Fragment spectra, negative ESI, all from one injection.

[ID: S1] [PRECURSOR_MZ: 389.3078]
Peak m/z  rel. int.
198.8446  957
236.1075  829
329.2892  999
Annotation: Composition C25H41O3-; not identified further. A better scan would help confirm this. Some main peaks are unassigned, so the spectrum may be mixed. tR 624 s.

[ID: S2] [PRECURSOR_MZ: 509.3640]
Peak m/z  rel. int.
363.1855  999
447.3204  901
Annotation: Best ion formula, uncertain: C33H49O4-. A better scan would help confirm this. Some main peaks are unassigned, so the spectrum may be mixed. tR 628 s.

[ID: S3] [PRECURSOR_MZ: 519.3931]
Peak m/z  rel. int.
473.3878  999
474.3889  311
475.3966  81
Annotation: Composition C28H55O8-; not identified further. A better scan would help confirm this. tR 630 s.

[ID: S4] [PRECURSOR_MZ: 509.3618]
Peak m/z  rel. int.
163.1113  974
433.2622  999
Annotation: Best ion formula, uncertain: C33H49O4-. A better scan would help confirm this. tR 630 s.

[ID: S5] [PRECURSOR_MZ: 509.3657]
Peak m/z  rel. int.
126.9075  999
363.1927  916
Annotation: Best ion formula, uncertain: C33H49O4-. A better scan would help confirm this. Some main peaks are unassigned, so the spectrum may be mixed. tR 631 s.

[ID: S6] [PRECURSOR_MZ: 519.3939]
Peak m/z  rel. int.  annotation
473.3859  999  C27H53O6- (CH2O2 lost)
474.3869  376
475.3902  99
Annotation: Best ion formula, uncertain: C28H55O8-. tR 631 s.

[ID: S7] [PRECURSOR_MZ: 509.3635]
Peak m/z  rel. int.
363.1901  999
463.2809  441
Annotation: Best ion formula, uncertain: C33H49O4-. A better scan would help confirm this. Some main peaks are unassigned, so the spectrum may be mixed. tR 634 s.

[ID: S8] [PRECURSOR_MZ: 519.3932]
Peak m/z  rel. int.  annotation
473.3857  999  C27H53O6- (CH2O2 lost)
474.3857  306
475.3895  93
Annotation: Best ion formula, uncertain: C28H55O8-. tR 639 s.

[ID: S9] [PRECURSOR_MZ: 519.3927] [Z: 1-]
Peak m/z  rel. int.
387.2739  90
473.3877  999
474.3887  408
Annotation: Best ion formula, uncertain: C28H55O8-. A better scan would help confirm this. tR 641 s.

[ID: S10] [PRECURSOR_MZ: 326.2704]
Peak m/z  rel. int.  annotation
220.9854  487
281.2483  999  C18H33O2- (CH3NO lost)
282.2805  549  C18H36NO- (CO2 lost)
Annotation: Ion C19H36NO3-, likely [M-H]- of C19H37NO3; structure open. tR 643 s.
Ranked candidates for C19H37NO3 [M-H]-: Val-C14:0, CCCCCCCCCCCCCC(=O)NC(C(=O)O)C(C)C 23%; Margaroylglycine, CCCCCCCCCCCCCCCCC(=O)NCC(=O)O 7%; none of these 70%

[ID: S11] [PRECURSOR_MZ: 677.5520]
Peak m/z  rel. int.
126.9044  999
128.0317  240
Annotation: Likely inorganic or metal-containing ion. A better scan would help confirm this. tR 647 s.

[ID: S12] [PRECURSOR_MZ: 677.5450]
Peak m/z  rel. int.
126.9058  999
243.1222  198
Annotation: Likely inorganic or metal-containing ion. A better scan would help confirm this. tR 648 s.

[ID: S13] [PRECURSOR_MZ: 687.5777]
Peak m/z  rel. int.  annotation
535.3469  140
641.5722  999  C39H77O6- (CH2O2 lost)
642.5770  517
Annotation: Best ion formula, uncertain: C40H79O8-. A better scan would help confirm this. tR 650 s.

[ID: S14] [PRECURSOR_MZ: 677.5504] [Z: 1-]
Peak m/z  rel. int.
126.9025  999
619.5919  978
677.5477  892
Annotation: Likely inorganic or metal-containing ion. A better scan would help confirm this. tR 658 s.

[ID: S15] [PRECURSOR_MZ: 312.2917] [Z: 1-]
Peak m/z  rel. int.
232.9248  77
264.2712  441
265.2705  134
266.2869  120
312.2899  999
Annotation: Composition C19H38NO2-; not identified further. A better scan would help confirm this. tR 659 s.

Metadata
Mass spectrometer: Bruker timsTOF
Study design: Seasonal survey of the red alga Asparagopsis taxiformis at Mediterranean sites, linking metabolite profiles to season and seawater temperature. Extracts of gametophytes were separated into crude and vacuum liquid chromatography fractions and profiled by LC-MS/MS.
Run type: blank
Dataset: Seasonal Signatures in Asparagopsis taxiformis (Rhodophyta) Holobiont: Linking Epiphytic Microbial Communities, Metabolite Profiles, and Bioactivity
